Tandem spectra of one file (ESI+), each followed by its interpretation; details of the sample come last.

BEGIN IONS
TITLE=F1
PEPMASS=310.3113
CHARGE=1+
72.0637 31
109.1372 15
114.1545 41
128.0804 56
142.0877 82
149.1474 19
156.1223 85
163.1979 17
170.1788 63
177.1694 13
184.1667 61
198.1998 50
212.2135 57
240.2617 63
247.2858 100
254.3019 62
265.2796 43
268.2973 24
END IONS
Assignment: Best ion formula, uncertain: C20H40NO+. A better scan would help confirm this. Some main peaks are unassigned, so the spectrum may be mixed. Observed at 681 s.

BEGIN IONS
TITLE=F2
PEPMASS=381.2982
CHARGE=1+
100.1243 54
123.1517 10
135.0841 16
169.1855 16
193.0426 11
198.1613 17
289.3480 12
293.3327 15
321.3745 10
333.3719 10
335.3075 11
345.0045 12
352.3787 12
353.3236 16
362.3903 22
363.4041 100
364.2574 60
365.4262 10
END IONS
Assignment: Best ion formula, uncertain: C21H42NaO4+. This ion alone may not settle the call. Some main peaks are unassigned, so the spectrum may be mixed. Observed at 698 s.

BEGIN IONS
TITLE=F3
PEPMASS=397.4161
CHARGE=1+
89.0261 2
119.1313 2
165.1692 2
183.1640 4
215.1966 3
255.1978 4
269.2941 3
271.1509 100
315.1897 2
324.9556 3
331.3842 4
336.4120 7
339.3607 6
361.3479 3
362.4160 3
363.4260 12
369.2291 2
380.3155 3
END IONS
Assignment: Best ion formula, uncertain: C25H53N2O+. A better scan would help confirm this. Some main peaks are unassigned, so the spectrum may be mixed. Observed at 687 s.

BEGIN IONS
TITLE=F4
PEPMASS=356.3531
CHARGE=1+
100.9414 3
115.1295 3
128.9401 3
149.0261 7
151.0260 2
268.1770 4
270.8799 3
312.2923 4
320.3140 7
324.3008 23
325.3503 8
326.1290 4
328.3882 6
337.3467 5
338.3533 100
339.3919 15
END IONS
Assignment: Best ion formula, uncertain: C22H46NO2+. Some main peaks are unassigned, so the spectrum may be mixed. Observed at 683 s.

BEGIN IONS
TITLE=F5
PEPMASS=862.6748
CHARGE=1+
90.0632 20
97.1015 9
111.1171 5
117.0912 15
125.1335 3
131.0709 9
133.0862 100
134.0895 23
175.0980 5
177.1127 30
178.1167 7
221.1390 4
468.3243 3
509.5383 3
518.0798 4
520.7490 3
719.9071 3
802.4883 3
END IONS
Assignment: Likely formula C44H90O14 ([M+NH4]+, ion C44H94NO14+). What was isolated is the M+2 isotope of that ion. Confidence 0.76. Observed at 701 s.

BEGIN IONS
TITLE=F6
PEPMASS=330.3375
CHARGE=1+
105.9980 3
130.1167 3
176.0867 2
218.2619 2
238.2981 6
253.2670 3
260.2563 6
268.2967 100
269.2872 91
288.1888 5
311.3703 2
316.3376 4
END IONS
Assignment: Best ion formula, uncertain: C20H44NO2+. Some main peaks are unassigned, so the spectrum may be mixed. Observed at 686 s.

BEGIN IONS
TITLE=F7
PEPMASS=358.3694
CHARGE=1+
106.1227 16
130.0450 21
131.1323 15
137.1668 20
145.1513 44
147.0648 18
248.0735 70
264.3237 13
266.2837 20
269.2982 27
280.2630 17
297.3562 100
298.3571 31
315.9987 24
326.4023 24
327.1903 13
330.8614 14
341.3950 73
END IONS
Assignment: Best ion formula, uncertain: C22H48NO2+. A better scan would help confirm this. Observed at 672 s.

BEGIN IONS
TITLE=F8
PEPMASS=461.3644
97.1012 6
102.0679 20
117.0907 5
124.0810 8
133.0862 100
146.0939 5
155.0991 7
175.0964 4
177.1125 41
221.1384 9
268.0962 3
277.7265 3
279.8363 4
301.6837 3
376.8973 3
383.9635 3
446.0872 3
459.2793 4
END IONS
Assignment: Small ions: 133.0862 C6H13O3+, 97.1012 C7H13+. Possible markers: 133.0862 (polyethylene glycol unit). Formula candidates: C29H49O4+ (score 0.37, explains 53%). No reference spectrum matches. Observed at 691 s.

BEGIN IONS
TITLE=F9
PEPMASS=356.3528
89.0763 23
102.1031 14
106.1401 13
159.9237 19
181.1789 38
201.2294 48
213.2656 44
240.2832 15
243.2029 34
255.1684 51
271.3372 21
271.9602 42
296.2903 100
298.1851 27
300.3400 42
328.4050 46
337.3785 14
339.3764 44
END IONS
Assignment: Composition C22H46NO2+; not identified further. Some main peaks are unassigned, so the spectrum may be mixed. Observed at 693 s.

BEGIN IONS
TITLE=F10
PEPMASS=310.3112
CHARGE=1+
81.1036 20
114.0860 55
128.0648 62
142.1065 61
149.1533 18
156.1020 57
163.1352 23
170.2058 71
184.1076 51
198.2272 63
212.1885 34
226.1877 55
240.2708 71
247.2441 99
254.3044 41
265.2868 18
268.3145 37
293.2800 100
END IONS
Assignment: Best ion formula, uncertain: C20H40NO+. A better scan would help confirm this. Some main peaks are unassigned, so the spectrum may be mixed. Observed at 703 s.

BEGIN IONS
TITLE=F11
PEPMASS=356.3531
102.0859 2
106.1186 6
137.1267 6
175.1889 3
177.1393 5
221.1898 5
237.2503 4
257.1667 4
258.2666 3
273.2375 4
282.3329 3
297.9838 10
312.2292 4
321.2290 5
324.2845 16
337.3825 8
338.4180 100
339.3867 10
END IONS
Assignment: Best ion formula, uncertain: C22H46NO2+. Some main peaks are unassigned, so the spectrum may be mixed. Observed at 702 s.

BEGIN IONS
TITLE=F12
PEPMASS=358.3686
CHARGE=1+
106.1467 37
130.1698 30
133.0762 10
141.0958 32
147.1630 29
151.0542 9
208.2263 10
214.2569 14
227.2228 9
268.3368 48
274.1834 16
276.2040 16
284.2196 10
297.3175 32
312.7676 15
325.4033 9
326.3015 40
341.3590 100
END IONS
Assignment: Best ion formula, uncertain: C22H48NO2+. Some main peaks are unassigned, so the spectrum may be mixed. Observed at 690 s.

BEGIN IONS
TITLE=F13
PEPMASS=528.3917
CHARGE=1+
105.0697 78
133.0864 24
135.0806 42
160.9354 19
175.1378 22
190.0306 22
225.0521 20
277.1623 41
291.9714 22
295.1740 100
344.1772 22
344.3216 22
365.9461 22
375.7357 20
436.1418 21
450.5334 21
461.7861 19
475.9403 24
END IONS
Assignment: Small ions: 135.0806 C9H11O+, 133.0864 C6H13O3+, 105.0697 C8H9+. Possible markers: 133.0864 (polyethylene glycol unit). No confident formula. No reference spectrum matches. Observed at 686 s.

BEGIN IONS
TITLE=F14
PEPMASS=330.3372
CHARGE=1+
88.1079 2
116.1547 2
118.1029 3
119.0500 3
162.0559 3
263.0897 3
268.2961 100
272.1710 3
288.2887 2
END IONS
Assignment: Composition C20H44NO2+; not identified further. Some main peaks are unassigned, so the spectrum may be mixed. Observed at 666 s.

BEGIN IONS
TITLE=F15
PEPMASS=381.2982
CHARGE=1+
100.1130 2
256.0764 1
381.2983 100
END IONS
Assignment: Best ion formula, uncertain: C21H42NaO4+. This ion alone may not settle the call. Observed at 698 s.

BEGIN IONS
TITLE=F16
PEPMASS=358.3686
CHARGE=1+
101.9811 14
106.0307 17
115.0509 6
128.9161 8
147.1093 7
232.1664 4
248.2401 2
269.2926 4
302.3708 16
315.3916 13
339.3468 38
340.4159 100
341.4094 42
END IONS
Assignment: Best ion formula, uncertain: C22H48NO2+. Some main peaks are unassigned, so the spectrum may be mixed. Observed at 700 s.

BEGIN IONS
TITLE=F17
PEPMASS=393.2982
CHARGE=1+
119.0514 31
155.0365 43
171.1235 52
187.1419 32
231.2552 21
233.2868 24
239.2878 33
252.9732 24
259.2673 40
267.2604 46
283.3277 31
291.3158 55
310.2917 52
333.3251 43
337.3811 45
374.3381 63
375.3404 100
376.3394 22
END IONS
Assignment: Best ion formula, uncertain: C22H42NaO4+. This ion alone may not settle the call. Some main peaks are unassigned, so the spectrum may be mixed. Observed at 674 s.

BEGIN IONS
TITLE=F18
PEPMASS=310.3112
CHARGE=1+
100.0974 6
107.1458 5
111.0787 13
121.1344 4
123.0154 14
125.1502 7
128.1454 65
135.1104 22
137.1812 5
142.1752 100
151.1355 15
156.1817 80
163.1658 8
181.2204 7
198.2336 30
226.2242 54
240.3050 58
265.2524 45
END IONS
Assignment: Best ion formula, uncertain: C20H40NO+. Some main peaks are unassigned, so the spectrum may be mixed. Observed at 683 s.

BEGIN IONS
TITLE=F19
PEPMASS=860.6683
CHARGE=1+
97.1013 12 C7H13+
99.1173 2
111.1172 5 C8H15+
113.0600 2
113.1124 2
117.0910 16 C6H13O2+
119.0408 2
125.1326 4 C9H17+
127.1487 2
131.0702 5 C6H11O3+
133.0862 100 C6H13O3+
136.9908 2
177.1124 28 C8H17O4+
227.0619 2
286.2902 2
315.0442 2
323.9809 3
435.7434 2
END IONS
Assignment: [M+NH4]+ of C44H90O14; a weak lead is CCCCCCCCCCCCCCCCCCOCCOCCOCCOCCOCCOCCOCCOCCOCCOCCOCCOCCOCCO or something close to it. Likely class: Organooxygen compounds. Confidence 0.53. Observed at 707 s.
Structure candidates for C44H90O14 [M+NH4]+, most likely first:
  0.53 CCCCCCCCCCCCCCCCCCOCCOCCOCCOCCOCCOCCOCCOCCOCCOCCOCCOCCOCCO
  0.47 other

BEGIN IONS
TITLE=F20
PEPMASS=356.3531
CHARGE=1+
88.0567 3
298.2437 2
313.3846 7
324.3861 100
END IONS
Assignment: Composition C22H46NO2+; not identified further. Some main peaks are unassigned, so the spectrum may be mixed. Observed at 664 s.

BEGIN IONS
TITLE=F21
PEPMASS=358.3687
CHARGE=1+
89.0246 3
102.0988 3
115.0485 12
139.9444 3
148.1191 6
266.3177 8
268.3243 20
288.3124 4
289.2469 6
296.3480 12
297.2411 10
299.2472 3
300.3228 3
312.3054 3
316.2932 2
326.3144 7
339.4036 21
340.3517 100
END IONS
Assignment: Best ion formula, uncertain: C22H48NO2+. Observed at 681 s.

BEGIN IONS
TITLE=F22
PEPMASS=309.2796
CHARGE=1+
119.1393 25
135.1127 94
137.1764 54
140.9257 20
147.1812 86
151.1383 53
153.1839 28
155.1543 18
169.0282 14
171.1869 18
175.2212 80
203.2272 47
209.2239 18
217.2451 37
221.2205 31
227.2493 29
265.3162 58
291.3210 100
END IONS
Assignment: Best ion formula, uncertain: C20H37O2+. A better scan would help confirm this. Some main peaks are unassigned, so the spectrum may be mixed. Observed at 665 s.

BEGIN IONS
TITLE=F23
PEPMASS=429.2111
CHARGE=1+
90.1176 4
98.9843 5
159.0896 4
204.9600 19 C4H6NaO4S2+
213.9757 5
249.1862 4
273.7575 4
293.7825 5
317.0854 100 C12H22NaO4S2+
347.8118 5
359.0310 13
407.4593 5
416.1744 4
429.2097 99 precursor
END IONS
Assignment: Likely formula C20H38O4S2 ([M+Na]+, ion C20H38NaO4S2+). Confidence 0.72. Observed at 701 s.
Structure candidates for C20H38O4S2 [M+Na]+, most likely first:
  0.12 CCCCC(CC)COC(=O)CSSCC(=O)OCC(CC)CCCC
  0.07 CC(C)CCCCCOC(=O)CSSCC(=O)OCCCCCC(C)C
  0.05 dioctyl 2,3-bis(sulfanyl)butanedioate, CCCCCCCCOC(=O)C(S)C(S)C(=O)OCCCCCCCC
  0.05 CC(C)CC(C)CCOC(=O)CSSCC(=O)OCCC(C)CC(C)C
  0.03 CCCCC(CC)COC(=O)C(S)C(S)C(=O)OCC(CC)CCCC (in silico)
  0.68 other

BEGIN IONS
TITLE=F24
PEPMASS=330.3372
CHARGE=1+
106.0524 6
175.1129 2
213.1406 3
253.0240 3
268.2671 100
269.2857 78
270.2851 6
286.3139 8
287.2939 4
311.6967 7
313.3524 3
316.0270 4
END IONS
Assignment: Composition C20H44NO2+; not identified further. Some main peaks are unassigned, so the spectrum may be mixed. Observed at 657 s.

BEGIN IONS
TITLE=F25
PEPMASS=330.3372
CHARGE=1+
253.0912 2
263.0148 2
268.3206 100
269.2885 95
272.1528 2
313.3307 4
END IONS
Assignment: Best ion formula, uncertain: C20H44NO2+. A better scan would help confirm this. Observed at 695 s.

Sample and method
Sample origin: Homo sapiens
Acquired on: LTQ Orbitrap Velos
Material: cells
Time: 48 h
Strain: HEK293T
Dataset: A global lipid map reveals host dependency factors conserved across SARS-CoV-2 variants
